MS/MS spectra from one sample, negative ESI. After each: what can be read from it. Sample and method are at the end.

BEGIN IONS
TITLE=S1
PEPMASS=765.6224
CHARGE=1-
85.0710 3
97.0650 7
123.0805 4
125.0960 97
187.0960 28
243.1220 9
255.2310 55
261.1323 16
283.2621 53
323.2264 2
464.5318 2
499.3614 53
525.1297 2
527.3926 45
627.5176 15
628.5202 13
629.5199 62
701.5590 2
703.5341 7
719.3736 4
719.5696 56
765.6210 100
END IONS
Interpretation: Tentative composition C46H85O8-. Elutes at 540 s. Energy setting: 35.

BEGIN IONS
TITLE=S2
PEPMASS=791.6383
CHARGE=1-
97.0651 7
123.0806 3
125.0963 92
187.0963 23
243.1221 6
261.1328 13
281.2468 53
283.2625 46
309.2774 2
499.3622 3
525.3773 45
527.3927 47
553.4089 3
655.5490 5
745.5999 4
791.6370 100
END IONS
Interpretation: C48H87O8-; most likely C48H88O8 as [M-H]-. No structure assigned. Likely class: Glycerolipids. Elutes at 542 s. Energy setting: 35.

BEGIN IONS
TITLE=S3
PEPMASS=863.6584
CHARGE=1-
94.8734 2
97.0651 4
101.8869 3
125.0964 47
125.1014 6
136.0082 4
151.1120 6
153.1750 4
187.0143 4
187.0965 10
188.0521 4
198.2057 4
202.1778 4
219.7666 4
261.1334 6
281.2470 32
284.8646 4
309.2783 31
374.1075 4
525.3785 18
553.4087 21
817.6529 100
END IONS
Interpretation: Mass differences fit CH2O2 to 817.6529. Tentative composition C51H91O10-. Elutes at 544 s. Energy setting: 35.

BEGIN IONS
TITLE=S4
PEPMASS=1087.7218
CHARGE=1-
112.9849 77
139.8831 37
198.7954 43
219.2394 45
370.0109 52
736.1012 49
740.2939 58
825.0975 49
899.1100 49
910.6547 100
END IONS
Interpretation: Composition C60H102F3O13-; not identified further. Another ion of the same compound would help confirm this. Some main peaks are unassigned, so the spectrum may be mixed. Elutes at 546 s. Energy setting: 35.

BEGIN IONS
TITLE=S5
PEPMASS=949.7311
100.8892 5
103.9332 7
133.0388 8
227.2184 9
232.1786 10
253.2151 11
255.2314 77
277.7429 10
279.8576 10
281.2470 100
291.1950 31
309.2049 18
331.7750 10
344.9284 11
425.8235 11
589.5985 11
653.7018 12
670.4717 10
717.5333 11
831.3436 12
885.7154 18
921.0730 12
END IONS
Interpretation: Mass differences fit CH2O2 + H2O to 885.7154. Tentative composition C63H97O6-. Elutes at 547 s. Energy setting: 35.

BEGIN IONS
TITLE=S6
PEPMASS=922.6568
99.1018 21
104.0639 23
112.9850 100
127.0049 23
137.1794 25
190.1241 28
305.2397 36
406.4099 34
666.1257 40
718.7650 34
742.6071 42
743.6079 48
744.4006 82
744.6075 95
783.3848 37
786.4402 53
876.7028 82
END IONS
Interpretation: Tentative composition C52H93NO10P-. A better scan would help confirm this. Some main peaks are unassigned, so the spectrum may be mixed. The spectrum may be mixed. Elutes at 552 s. Energy setting: 35.

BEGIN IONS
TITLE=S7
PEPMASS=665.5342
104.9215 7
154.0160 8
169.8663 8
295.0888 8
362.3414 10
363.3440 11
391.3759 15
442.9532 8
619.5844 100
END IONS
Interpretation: Tentative composition C38H72F3O5-. Another ion of the same compound would help confirm this. Some main peaks are unassigned, so the spectrum may be mixed. The spectrum may be mixed. Elutes at 552 s. Energy setting: 35.

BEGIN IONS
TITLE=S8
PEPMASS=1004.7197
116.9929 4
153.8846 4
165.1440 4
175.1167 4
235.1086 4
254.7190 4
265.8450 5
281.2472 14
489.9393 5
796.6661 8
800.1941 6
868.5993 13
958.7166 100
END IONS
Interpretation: Mass differences fit CH2O2 to 958.7166. Tentative composition C54H102NO15-. Elutes at 552 s. Energy setting: 35.

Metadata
Organism: Homo sapiens
Acquired on: Obitrap ID-X Tribrid
Study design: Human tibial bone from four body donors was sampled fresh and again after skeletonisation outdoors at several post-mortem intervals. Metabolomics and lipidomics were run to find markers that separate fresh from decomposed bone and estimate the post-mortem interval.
Decomposition stage: Fresh
Method: HILIC, negative ESI, metabolomics
Material: tibial bone
Time: 2-10 days (fresh, pre-placement)
Clinical group: deceased body donor
Title: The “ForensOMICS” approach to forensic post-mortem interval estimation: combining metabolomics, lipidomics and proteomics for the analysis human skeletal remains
